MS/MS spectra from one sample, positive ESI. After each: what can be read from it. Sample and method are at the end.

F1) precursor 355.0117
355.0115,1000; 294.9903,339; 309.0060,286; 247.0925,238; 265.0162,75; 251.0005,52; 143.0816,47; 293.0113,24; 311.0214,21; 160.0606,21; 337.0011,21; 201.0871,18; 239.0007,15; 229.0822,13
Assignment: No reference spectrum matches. No confident formula. Precursor loses CH2O2 to 309.0060, C2H4O2 to 294.9903. Small ions: 143.0816 C6H11N2O2+. tR 123 s.

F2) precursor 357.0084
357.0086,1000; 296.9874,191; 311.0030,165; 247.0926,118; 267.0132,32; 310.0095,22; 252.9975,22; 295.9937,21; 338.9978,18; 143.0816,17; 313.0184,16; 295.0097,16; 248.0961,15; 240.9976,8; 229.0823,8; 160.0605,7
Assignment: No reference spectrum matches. No confident formula. Precursor loses CH2O2 to 311.0030, C2H4O2 to 296.9874. Small ions: 143.0816 C6H11N2O2+. tR 125 s.

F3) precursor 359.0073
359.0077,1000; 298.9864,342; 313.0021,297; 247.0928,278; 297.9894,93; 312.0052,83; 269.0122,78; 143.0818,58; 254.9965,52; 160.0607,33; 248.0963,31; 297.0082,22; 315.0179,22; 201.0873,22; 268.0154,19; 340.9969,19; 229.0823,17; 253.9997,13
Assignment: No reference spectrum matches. No confident formula. Precursor loses CH2O2 to 313.0021, C2H4O2 to 298.9864. Small ions: 143.0818 C6H11N2O2+. tR 127 s.

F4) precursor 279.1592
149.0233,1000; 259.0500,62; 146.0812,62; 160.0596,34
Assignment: Likely formula C16H22O4 ([M+H]+, ion C16H23O4+). Estimated probability 0.74. tR 131 s.
Peaks: m/z 149.0233 C8H5O3+
Chance of each structure for C16H22O4 [M+H]+: Dibutyl phthalate, CCCCOC(=O)c1ccccc1C(=O)OCCCC: 0.26; Diisobutyl phthalate, CC(C)COC(=O)c1ccccc1C(=O)OCC(C)C: 0.07; MEHP, CCCCC(CC)COC(=O)c1ccccc1C(=O)O: 0.06; Octyl hydrogen phthalate, CCCCCCCCOC(=O)c1ccccc1C(=O)O: 0.05; none of these: 0.56

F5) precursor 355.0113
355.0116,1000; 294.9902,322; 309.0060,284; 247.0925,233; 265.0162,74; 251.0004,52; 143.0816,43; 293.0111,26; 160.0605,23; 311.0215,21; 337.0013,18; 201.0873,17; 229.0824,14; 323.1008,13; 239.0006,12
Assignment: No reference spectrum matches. No confident formula. Precursor loses CH2O2 to 309.0060, C2H4O2 to 294.9902. Small ions: 143.0816 C6H11N2O2+. tR 135 s.

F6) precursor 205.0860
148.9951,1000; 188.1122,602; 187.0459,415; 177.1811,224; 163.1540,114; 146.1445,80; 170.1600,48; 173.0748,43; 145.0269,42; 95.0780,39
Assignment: Best ion formula, uncertain: C12H13O3+. This scan alone may not settle the call. Some main peaks are unassigned, so the spectrum may be mixed. tR 137 s.

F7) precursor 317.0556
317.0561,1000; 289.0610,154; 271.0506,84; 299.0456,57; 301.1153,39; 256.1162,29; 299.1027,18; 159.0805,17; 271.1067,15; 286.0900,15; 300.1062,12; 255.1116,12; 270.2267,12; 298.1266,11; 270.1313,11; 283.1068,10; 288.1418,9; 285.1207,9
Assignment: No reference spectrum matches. Tentative formulas, best first: C13H14N2NaO4S+ (42% of fragment height). Precursor loses H2O to 299.0456, CO to 289.0610, CH2O2 to 271.0506. tR 143 s.

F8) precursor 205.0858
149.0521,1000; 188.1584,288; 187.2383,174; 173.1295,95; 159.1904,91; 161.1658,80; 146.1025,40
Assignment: Best ion formula, uncertain: C12H13O3+. This scan alone may not settle the call. Some main peaks are unassigned, so the spectrum may be mixed. tR 147 s.

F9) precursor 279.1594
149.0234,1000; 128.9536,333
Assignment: Likely formula C16H22O4 ([M+H]+, ion C16H23O4+). Estimated probability 0.96. tR 153 s.
Peaks: m/z 149.0234 C8H5O3+
Chance of each structure for C16H22O4 [M+H]+: Dibutyl phthalate, CCCCOC(=O)c1ccccc1C(=O)OCCCC: 0.30; Diisobutyl phthalate, CC(C)COC(=O)c1ccccc1C(=O)OCC(C)C: 0.11; MEHP, CCCCC(CC)COC(=O)c1ccccc1C(=O)O: 0.07; Octyl hydrogen phthalate, CCCCCCCCOC(=O)c1ccccc1C(=O)O: 0.05; none of these: 0.47

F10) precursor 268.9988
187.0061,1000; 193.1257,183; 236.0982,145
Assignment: Probably not a sample metabolite as such: salt cluster ion, C6H9O6Na4+. This scan alone may not settle the call. Estimated probability 0.85. tR 154 s.

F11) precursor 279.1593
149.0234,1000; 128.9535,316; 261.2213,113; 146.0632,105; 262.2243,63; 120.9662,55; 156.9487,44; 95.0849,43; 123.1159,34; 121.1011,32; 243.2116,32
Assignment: Likely formula C16H22O4 ([M+H]+, ion C16H23O4+). This scan alone may not settle the call. Estimated probability 0.90. tR 163 s.
Peaks: m/z 95.0849 C7H11+; m/z 149.0234 C8H5O3+
Chance of each structure for C16H22O4 [M+H]+: Dibutyl phthalate, CCCCOC(=O)c1ccccc1C(=O)OCCCC: 0.30; Diisobutyl phthalate, CC(C)COC(=O)c1ccccc1C(=O)OCC(C)C: 0.06; MEHP, CCCCC(CC)COC(=O)c1ccccc1C(=O)O: 0.04; none of these: 0.60

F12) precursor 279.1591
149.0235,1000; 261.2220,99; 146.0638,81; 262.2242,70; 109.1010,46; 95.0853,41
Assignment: Likely formula C16H22O4 ([M+H]+, ion C16H23O4+). Estimated probability 0.95. tR 171 s.
Peaks: m/z 95.0853 C7H11+; m/z 109.1010 C8H13+; m/z 149.0235 C8H5O3+
Chance of each structure for C16H22O4 [M+H]+: Dibutyl phthalate, CCCCOC(=O)c1ccccc1C(=O)OCCCC: 0.30; Diisobutyl phthalate, CC(C)COC(=O)c1ccccc1C(=O)OCC(C)C: 0.07; MEHP, CCCCC(CC)COC(=O)c1ccccc1C(=O)O: 0.05; none of these: 0.58

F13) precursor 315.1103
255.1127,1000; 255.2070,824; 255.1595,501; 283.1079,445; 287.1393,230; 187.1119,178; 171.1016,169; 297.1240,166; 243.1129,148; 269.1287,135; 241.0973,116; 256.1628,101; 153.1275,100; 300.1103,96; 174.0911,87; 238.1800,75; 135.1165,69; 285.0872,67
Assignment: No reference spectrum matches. No confident formula. Small ions: 171.1016 C9H15O3+, 153.1275 C10H17O+, 135.1165 C10H15+. tR 176 s.

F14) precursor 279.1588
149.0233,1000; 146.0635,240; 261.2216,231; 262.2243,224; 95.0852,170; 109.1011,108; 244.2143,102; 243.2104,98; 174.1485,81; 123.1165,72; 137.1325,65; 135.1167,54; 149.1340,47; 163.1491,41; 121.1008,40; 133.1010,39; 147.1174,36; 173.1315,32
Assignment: Likely formula C16H22O4 ([M+H]+, ion C16H23O4+). This scan alone may not settle the call. Estimated probability 0.86. tR 182 s.
Peaks: m/z 95.0852 C7H11+; m/z 109.1011 C8H13+; m/z 121.1008 C9H13+; m/z 123.1165 C9H15+; m/z 135.1167 C10H15+; m/z 137.1325 C10H17+; m/z 149.0233 C8H5O3+
Chance of each structure for C16H22O4 [M+H]+: Dibutyl phthalate, CCCCOC(=O)c1ccccc1C(=O)OCCCC: 0.30; Diisobutyl phthalate, CC(C)COC(=O)c1ccccc1C(=O)OCC(C)C: 0.07; MEHP, CCCCC(CC)COC(=O)c1ccccc1C(=O)O: 0.04; Octyl hydrogen phthalate, CCCCCCCCOC(=O)c1ccccc1C(=O)O: 0.04; none of these: 0.55

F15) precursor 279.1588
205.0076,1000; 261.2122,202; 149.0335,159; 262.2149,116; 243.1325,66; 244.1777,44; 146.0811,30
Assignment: Composition C16H23O4+; not identified further. This scan alone may not settle the call. Some main peaks are unassigned, so the spectrum may be mixed. tR 183 s.

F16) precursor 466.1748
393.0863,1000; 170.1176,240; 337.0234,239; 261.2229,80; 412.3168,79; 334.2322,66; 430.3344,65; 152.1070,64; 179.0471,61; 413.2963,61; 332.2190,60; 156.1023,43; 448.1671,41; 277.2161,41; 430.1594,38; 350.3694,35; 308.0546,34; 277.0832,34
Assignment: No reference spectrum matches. No confident formula. Small ions: 170.1176 C9H16NO2+, 152.1070 C9H14NO+. tR 184 s.

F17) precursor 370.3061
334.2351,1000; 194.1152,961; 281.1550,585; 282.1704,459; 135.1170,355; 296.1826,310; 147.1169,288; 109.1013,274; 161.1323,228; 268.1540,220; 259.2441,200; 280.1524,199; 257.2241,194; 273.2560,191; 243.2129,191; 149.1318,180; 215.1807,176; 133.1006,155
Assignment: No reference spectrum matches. No confident formula. Small ions: 161.1323 C12H17+, 149.1318 C11H17+, 147.1169 C11H15+, 135.1170 C10H15+, 133.1006 C10H13+, 109.1013 C8H13+. tR 187 s.

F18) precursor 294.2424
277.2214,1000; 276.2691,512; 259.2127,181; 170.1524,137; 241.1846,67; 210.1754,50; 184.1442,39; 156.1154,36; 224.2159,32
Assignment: Composition C18H32NO2+; not identified further. This scan alone may not settle the call. Some main peaks are unassigned, so the spectrum may be mixed. tR 191 s.

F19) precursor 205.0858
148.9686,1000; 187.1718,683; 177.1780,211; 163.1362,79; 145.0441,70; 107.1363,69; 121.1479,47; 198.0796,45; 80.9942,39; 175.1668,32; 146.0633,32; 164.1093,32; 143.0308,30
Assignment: Best ion formula, uncertain: C12H13O3+. This scan alone may not settle the call. Some main peaks are unassigned, so the spectrum may be mixed. tR 194 s.

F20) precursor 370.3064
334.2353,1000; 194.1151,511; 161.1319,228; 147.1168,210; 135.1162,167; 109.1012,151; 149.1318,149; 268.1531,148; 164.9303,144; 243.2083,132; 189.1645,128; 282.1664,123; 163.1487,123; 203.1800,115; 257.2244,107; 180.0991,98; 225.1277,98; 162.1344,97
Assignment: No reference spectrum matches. No confident formula. Small ions: 163.1487 C12H19+, 161.1319 C12H17+, 149.1318 C11H17+, 147.1168 C11H15+, 135.1162 C10H15+, 109.1012 C8H13+. tR 197 s.

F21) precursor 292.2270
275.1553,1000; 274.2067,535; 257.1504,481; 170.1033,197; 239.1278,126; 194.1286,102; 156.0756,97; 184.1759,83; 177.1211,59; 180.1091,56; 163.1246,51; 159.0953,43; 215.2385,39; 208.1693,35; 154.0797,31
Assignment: Composition C18H30NO2+; not identified further. This scan alone may not settle the call. Some main peaks are unassigned, so the spectrum may be mixed. tR 200 s.

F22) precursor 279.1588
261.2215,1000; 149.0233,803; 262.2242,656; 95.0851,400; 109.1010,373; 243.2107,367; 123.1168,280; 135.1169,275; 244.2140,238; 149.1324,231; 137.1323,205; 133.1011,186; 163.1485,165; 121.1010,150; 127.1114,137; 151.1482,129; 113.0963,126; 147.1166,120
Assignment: Likely formula C16H22O4 ([M+H]+, ion C16H23O4+). Class: Benzene and substituted derivatives. Estimated probability 0.82. tR 202 s.
Peaks: m/z 95.0851 C7H11+; m/z 109.1010 C8H13+; m/z 113.0963 C7H13O+; m/z 121.1010 C9H13+; m/z 123.1168 C9H15+; m/z 127.1114 C8H15O+; m/z 133.1011 C10H13+; m/z 135.1169 C10H15+; m/z 137.1323 C10H17+; m/z 147.1166 C11H15+; m/z 149.0233 C8H5O3+; m/z 149.1324 C11H17+; m/z 151.1482 C11H19+; m/z 163.1485 C12H19+
Chance of each structure for C16H22O4 [M+H]+: Dibutyl phthalate, CCCCOC(=O)c1ccccc1C(=O)OCCCC: 0.14; Diisobutyl phthalate, CC(C)COC(=O)c1ccccc1C(=O)OCC(C)C: 0.11; MEHP, CCCCC(CC)COC(=O)c1ccccc1C(=O)O: 0.04; Octyl hydrogen phthalate, CCCCCCCCOC(=O)c1ccccc1C(=O)O: 0.03; none of these: 0.68

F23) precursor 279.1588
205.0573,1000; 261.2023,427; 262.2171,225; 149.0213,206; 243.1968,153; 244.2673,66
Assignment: Best ion formula, uncertain: C16H23O4+. This scan alone may not settle the call. Some main peaks are unassigned, so the spectrum may be mixed. tR 203 s.

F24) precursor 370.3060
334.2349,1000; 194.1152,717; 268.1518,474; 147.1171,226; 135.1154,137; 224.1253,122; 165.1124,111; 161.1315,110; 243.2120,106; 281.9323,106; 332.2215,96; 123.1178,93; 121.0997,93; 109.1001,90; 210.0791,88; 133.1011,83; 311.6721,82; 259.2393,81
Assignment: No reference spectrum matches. No confident formula. Small ions: 147.1171 C11H15+, 133.1011 C10H13+. tR 207 s.

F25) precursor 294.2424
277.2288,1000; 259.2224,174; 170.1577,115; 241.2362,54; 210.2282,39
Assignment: Composition C18H32NO2+; not identified further. This scan alone may not settle the call. Some main peaks are unassigned, so the spectrum may be mixed. tR 209 s.

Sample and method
Species: Homo sapiens
Material: plasma
Extract: modified Folch chloroform/methanol
Method: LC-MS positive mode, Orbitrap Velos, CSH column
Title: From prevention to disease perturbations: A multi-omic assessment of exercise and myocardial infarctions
